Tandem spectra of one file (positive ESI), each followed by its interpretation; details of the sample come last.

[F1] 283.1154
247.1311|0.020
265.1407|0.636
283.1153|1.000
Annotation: Tentative composition C12H20NaO6+. A better scan would help confirm this. Elutes at 145 s.

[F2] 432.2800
87.0440|0.052 = C4H7O2+
89.0596|1.000 = C4H9O2+
107.0704|0.022
133.0857|0.657 = C6H13O3+
177.1119|0.167 = C8H17O4+
221.1379|0.026
415.2528|0.105 = C18H39O10+ loss of NH3
Annotation: Likely Nonaethylene glycol, OCCOCCOCCOCCOCCOCCOCCOCCOCCO (C18H38O10, [M+NH4]+). Confidence 0.88. Elutes at 160 s.
Candidates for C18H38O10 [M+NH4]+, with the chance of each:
  Nonaethylene glycol, OCCOCCOCCOCCOCCOCCOCCOCCOCCO (88%)
  not listed (12%)

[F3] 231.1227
55.0184|0.036
55.0547|0.163 = C4H7+ loss of C7H12O5
57.0339|0.143 = C3H5O+ loss of C8H14O4
69.0701|0.153 = C5H9+ loss of C6H10O5
83.0856|1.000 = C6H11+ loss of C5H8O5
93.0697|0.064 = C7H9+ loss of C4H10O5
95.0854|0.075 = C7H11+ loss of C4H8O5
111.0803|0.469 = C7H11O+ loss of C4H8O4
121.0643|0.044 = C8H9O+ loss of C3H10O4
129.0905|0.089 = C7H13O2+ loss of C4H6O3
131.0850|0.038
139.0751|0.075 = C8H11O2+ loss of C3H8O3
143.0854|0.046
145.1011|0.032
149.0960|0.040
153.0177|0.044
157.0860|0.199 = C8H13O3+ loss of C3H6O2
167.1620|0.041
169.1008|0.032
171.1166|0.226
173.0958|0.092
175.0963|0.563 = C8H15O4+ loss of C3H4O
185.0711|0.035
185.1319|0.037
185.1727|0.363
189.1271|0.062
213.1268|0.049
231.1195|0.267
Annotation: Ion formula C11H19O5+; adduct and structure open. A better scan would help confirm this. Confidence 0.97. Elutes at 163 s.
Candidates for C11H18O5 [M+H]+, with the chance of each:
  8-(oxiran-2-ylmethoxy)-8-oxooctanoic acid, O=C(O)CCCCCCC(=O)OCC1CO1 (24%)
  not listed (76%)

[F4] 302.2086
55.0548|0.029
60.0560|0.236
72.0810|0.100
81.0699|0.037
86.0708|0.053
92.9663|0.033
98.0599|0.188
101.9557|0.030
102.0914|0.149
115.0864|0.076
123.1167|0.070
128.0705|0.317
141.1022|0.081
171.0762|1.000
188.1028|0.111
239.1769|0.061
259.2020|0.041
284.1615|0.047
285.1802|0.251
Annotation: Small ions: 171.0762 C7H11N2O3+, 141.1022 C7H13N2O+, 128.0705 C6H10NO2+, 123.1167 C9H15+, 115.0864 C5H11N2O+, 102.0914 C5H12NO+, 98.0599 C5H8NO+, 86.0708 C3H8N3+, 72.0810 C4H10N+. No confident formula. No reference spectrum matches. Elutes at 142 s.

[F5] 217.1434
55.0547|0.665 = C4H7+ loss of C7H14O4
57.0340|0.287 = C3H5O+ loss of C8H16O3
60.0560|0.588
61.0531|0.064
61.0594|0.072
67.0545|0.154 = C5H7+ loss of C6H14O4
69.0450|0.070
69.0702|0.166 = C5H9+ loss of C6H12O4
79.0543|0.397 = C6H7+ loss of C5H14O4
81.0700|0.208 = C6H9+ loss of C5H12O4
83.0492|0.075 = C5H7O+ loss of C6H14O3
83.0856|0.365 = C6H11+ loss of C5H10O4
97.1011|1.000 = C7H13+ loss of C4H8O4
107.0855|0.413 = C8H11+ loss of C3H10O4
125.0960|0.558 = C8H13O+ loss of C3H8O3
129.1470|0.097
131.1259|0.073
133.0757|0.110
139.1308|0.082
140.1149|0.072
154.1414|0.064
157.0645|0.088
157.1418|0.322
167.1373|0.056
181.1530|0.316
185.1476|0.232
199.1634|0.960
217.1434|0.961 = C11H21O4+ (precursor)
Annotation: Tentatively the lipid MG 8:0;O (C11H22O5, [M+H-H2O]+). Confidence 0.81. Elutes at 157 s.

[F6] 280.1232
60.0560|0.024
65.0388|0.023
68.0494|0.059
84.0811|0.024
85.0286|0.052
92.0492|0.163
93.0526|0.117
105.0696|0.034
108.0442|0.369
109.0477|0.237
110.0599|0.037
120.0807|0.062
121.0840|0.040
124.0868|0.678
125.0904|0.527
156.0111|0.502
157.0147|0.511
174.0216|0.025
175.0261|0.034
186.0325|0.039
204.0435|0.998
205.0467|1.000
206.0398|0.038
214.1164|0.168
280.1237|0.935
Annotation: Small ions: 124.0868 C6H10N3+, 85.0286 C4H5O2+, 68.0494 C4H6N+. No confident formula. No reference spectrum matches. Elutes at 146 s.

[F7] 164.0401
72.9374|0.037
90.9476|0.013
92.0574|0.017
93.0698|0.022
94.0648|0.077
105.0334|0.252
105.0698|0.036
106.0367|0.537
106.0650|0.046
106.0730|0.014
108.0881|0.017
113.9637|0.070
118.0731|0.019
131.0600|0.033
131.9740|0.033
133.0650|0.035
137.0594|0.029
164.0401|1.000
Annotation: Small ions: 131.0600 C8H7N2+. No confident formula. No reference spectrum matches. Elutes at 137 s.

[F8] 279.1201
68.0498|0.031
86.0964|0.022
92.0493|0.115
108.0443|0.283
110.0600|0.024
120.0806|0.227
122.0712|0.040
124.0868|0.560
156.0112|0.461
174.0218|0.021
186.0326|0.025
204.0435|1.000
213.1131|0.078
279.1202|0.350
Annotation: Small ions: 124.0868 C6H10N3+, 120.0806 C8H10N+, 108.0443 C6H6NO+, 92.0493 C6H6N+. Often a marker: 120.0806 (phenylalanine immonium); isomers are possible. No confident formula. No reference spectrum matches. Elutes at 147 s.

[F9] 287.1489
57.0339|0.024
60.0559|0.022
70.0655|0.027
91.0542|0.027
100.0756|0.120
103.0542|0.039
107.0490|0.284 = C7H7O+ loss of C7H16O5
135.0801|0.157 = C9H11O+ loss of C5H12O5
137.0594|0.037
154.0626|0.034
163.0752|0.586
167.0701|1.000 = C9H11O3+ loss of C5H12O3
169.0585|0.025
172.0606|0.049
173.0629|0.066
173.0925|0.040
180.0775|0.029
184.1703|0.028
193.0850|0.045 = C11H13O3+ loss of C3H10O3
195.1013|0.357 = C11H15O3+ loss of C3H8O3
211.0960|0.044 = C11H15O4+ loss of C3H8O2
213.1117|0.327 = C11H17O4+ loss of C3H6O2
Annotation: [M+H]+ of C14H22O6; best candidate, uncertain: COc1cc(CCCO)cc(OC)c1OC(CO)CO. Confidence 0.67. Elutes at 151 s.
Candidates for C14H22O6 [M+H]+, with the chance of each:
  COc1cc(CCCO)cc(OC)c1OC(CO)CO (67%)
  not listed (33%)

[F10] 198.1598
60.0560|0.258
76.0759|0.087 = C3H10NO+ loss of C7H10N2
83.0492|0.061 = C5H7O+ loss of C5H13N3
88.0391|0.055
93.0697|0.091 = C7H9+ loss of C3H11N3O
95.0492|0.133 = C6H7O+ loss of C4H13N3
95.0854|0.076 = C7H11+ loss of C3H9N3O
105.0698|0.527 = C8H9+ loss of C2H11N3O
109.0649|0.058 = C7H9O+ loss of C3H11N3
111.0802|0.071 = C7H11O+ loss of C3H9N3
121.1013|0.060 = C9H13+ loss of CH7N3O
123.0439|0.180
124.1125|0.056 = C8H14N+ loss of C2H6N2O
126.1278|0.061 = C8H16N+ loss of C2H4N2O
130.1223|0.099 = C7H16NO+ loss of C3H4N2
138.0630|0.092
138.1272|0.251 = C9H16N+ loss of CH4N2O
139.1116|0.235 = C9H15O+ loss of CH5N3
140.0466|0.629
152.0417|0.065
153.1385|0.063 = C9H17N2+ loss of CH3NO
155.0701|0.199
156.1382|0.317 = C9H18NO+ loss of CH2N2
166.0580|0.072
166.1337|0.175 = C9H16N3+ loss of CH4O
180.1495|0.471 = C10H18N3+ loss of H2O
181.1339|0.069 = C10H17N2O+ loss of NH3
198.1605|1.000 = C10H20N3O+ (precursor)
Annotation: Tentative composition C10H20N3O+. Confidence 0.59. Elutes at 157 s.

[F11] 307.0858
65.0388|0.026 = C5H5+
93.0335|0.035 = C6H5O+
104.9110|0.016
108.0445|0.028 = C6H6NO+ loss of C7H9N3O2S
120.0444|0.079 = C7H6NO+ loss of C6H9N3O2S
122.0714|0.039 = C6H8N3+ loss of C7H7NO3S
123.0788|0.079 = C6H9N3+•
124.0868|0.318 = C6H10N3+ loss of C7H5NO3S
136.0391|0.075 = C7H6NO2+ loss of C6H9N3OS
138.0549|0.043 = C7H8NO2+ loss of C6H7N3OS
148.0501|0.087 = C7H6N3O+ loss of C6H9NO2S
184.0060|0.173 = C7H6NO3S+ loss of C6H9N3
202.1201|0.017
204.0435|0.362 = C6H10N3O3S+ loss of C7H5N
241.1082|0.115 = C13H13N4O+ loss of H2O2S
289.1418|0.032
307.0855|1.000 = C13H15N4O3S+ (precursor)
Annotation: Likely Cc1cc(C)nc(NS(=O)(=O)c2ccc(NC=O)cc2)n1 (C13H14N4O3S, [M+H]+). Likely class: Benzene and substituted derivatives. Confidence 0.73. Elutes at 144 s.
Candidates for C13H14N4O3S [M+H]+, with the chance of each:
  Cc1cc(C)nc(NS(=O)(=O)c2ccc(NC=O)cc2)n1 (73%)
  not listed (27%)

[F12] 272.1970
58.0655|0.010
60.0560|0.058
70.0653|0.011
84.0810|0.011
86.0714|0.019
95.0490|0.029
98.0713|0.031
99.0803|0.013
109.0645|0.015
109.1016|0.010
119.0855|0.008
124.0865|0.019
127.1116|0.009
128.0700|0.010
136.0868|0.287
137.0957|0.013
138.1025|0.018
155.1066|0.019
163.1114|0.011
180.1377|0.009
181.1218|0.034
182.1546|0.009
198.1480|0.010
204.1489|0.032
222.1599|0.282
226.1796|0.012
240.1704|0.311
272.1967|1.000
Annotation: Mass differences fit CH4O to 240.1704. Formula candidates: C13H26N3O3+ (97% of fragment height). Top candidate: [M+H]+ of C13H25N3O3. Under C13H26N3O3+: peaks explained: 240.1704 C12H22N3O2+, 222.1599 C12H20N3O+, 204.1489 C12H18N3+, 181.1218 C11H17O2+, 155.1066 C9H15O2+, 138.1025 C7H12N3+, 137.0957 C9H13O+, 136.0868 C7H10N3+, 124.0865 C6H10N3+, 109.0645 C7H9O+, 99.0803 C6H11O+, 98.0713 C4H8N3+, 95.0490 C6H7O+, 86.0714 C3H8N3+. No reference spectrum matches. Elutes at 144 s.

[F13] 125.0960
55.0183|0.020 = C3H3O+ loss of C5H10
55.0547|0.112 = C4H7+ loss of C4H6O
55.9348|0.047
56.9652|0.052
57.0339|0.019 = C3H5O+ loss of C5H8
65.0389|0.099 = C5H5+ loss of C3H8O
67.0544|0.030 = C5H7+ loss of C3H6O
69.0337|0.085 = C4H5O+ loss of C4H8
69.0701|0.027 = C5H9+ loss of C3H4O
79.0543|0.119 = C6H7+ loss of C2H6O
81.0699|0.146 = C6H9+ loss of C2H4O
83.0492|0.296 = C5H7O+ loss of C3H6
83.0854|0.018 = C6H11+ loss of C2H2O
84.9597|0.139
91.0542|0.034 = C7H7+ loss of CH6O
93.0334|0.035
95.0856|0.014
97.0076|0.018
97.0647|0.087 = C6H9O+ loss of C2H4
97.1012|0.044 = C7H13+ loss of CO
102.9702|0.030
105.0697|0.034
107.0854|0.412 = C8H11+ loss of H2O
109.0648|0.022 = C7H9O+ loss of CH4
110.0361|0.016
111.0439|0.213
120.9808|0.016
125.0960|1.000 = C8H13O+ (precursor)
Annotation: C8H13O+; most likely C8H12O as [M+H]+. No structure assigned. Confidence 0.78. Elutes at 141 s.

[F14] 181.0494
57.0339|0.073 = C3H5O+ loss of C6H4O3
65.0389|0.103 = C5H5+ loss of C4H4O4
67.0545|0.052 = C5H7+ loss of C4H2O4
79.0543|0.023 = C6H7+ loss of C3H2O4
82.0414|0.046
83.0492|0.022 = C5H7O+ loss of C4H2O3
85.0284|0.084 = C4H5O2+ loss of C5H4O2
93.0698|0.055 = C7H9+ loss of C2O4
95.0490|0.097 = C6H7O+ loss of C3H2O3
97.0647|0.060 = C6H9O+ loss of C3O3
99.0439|0.086 = C5H7O2+ loss of C4H2O2
107.0853|0.029
110.0360|0.060 = C6H6O2+•
111.0438|0.044 = C6H7O2+ loss of C3H2O2
111.0802|0.029
117.0697|0.025
121.0647|0.046
121.1010|0.036
125.0596|0.048 = C7H9O2+ loss of C2O2
135.0803|0.122
138.0311|0.027 = C7H6O3+•
142.0260|0.034 = C6H6O4+•
153.0544|0.028 = C8H9O3+ loss of CO
153.0909|0.032
163.0751|0.130
163.1114|0.035
171.0649|0.229
181.0491|1.000 = C9H9O4+ (precursor)
Annotation: Ion formula C9H9O4+; adduct and structure open. May be an in-source fragment. Confidence 1.00. Elutes at 155 s.

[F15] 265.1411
57.0701|0.027 = C4H9+
69.0701|0.039 = C5H9+ loss of C8H13NaO4
72.0811|0.041
72.9445|0.022
81.0700|0.051 = C6H9+ loss of C7H13NaO4
95.0855|0.027 = C7H11+ loss of C6H11NaO4
99.0440|0.046 = C5H7O2+ loss of C8H15NaO2
102.0911|0.063
105.8482|0.022
107.0852|0.027 = C8H11+ loss of C5H11NaO4
109.1011|0.022 = C8H13+ loss of C5H9NaO4
115.0862|0.037
121.1010|0.023 = C9H13+ loss of C4H9NaO4
123.0810|0.031 = C8H11O+ loss of C5H11NaO3
123.1168|0.033 = C9H15+ loss of C4H7NaO4
129.0657|0.055
133.0759|0.057
135.0437|0.143 = C8H7O2+ loss of C5H15NaO2
146.1172|0.026
147.0799|0.025 = C10H11O+ loss of C3H11NaO3
161.0954|0.024 = C11H13O+ loss of C2H9NaO3
205.1340|0.043
206.1174|0.034
207.0989|0.243 = C10H16NaO3+ loss of C3H6O
247.0962|0.025
247.2424|0.030
248.1394|0.050
265.1411|1.000 = C13H22NaO4+ (precursor)
Annotation: Tentative composition C13H22NaO4+. This ion alone may not settle the call. Confidence 0.63. Elutes at 142 s.

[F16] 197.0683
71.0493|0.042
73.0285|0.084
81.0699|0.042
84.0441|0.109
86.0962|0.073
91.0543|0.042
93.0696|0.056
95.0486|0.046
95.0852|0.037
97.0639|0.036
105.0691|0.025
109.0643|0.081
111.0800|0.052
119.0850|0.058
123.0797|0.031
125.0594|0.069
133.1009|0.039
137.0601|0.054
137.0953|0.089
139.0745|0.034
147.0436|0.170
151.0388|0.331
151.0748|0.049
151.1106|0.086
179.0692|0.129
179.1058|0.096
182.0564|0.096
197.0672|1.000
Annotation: Ion formula C10H10N2NaO+; adduct and structure open. This ion alone may not settle the call. Elutes at 139 s.

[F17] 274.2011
60.0560|1.000
70.0653|0.100 = C4H8N+
88.0505|0.453
95.0493|0.102 = C6H7O+ loss of C8H21NO3
95.0851|0.115 = C7H11+ loss of C7H17NO4
98.9753|0.084
113.0238|0.078 = C5H5O3+ loss of C9H23NO
126.8898|0.077
140.1080|0.110
168.7928|0.084
210.1481|0.099 = C12H20NO2+ loss of C2H8O2
228.1582|0.126
232.1553|0.096
256.1641|0.114
274.2016|0.108 = C14H28NO4+ (precursor)
Annotation: Tentative composition C14H28NO4+. A better scan would help confirm this. Confidence 0.81. Elutes at 139 s.

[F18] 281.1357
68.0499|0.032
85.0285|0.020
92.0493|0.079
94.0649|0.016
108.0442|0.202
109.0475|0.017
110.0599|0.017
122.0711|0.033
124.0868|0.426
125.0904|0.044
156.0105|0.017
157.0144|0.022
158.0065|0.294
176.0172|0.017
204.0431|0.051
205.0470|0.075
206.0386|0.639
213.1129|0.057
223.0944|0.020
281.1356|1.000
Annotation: Tentative composition C13H22NaO5+. This ion alone may not settle the call. Elutes at 142 s.

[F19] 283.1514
89.0599|0.010 = C4H9O2+ loss of C9H15NaO3
265.1409|0.163 = C13H22NaO4+ loss of H2O
283.1509|1.000 = C13H24NaO5+ (precursor)
Annotation: Tentative composition C13H24NaO5+. A better scan would help confirm this. Confidence 0.85. Elutes at 148 s.

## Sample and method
Source given for the study: environmental samples
Mass spectrometer: Q Exactive
Run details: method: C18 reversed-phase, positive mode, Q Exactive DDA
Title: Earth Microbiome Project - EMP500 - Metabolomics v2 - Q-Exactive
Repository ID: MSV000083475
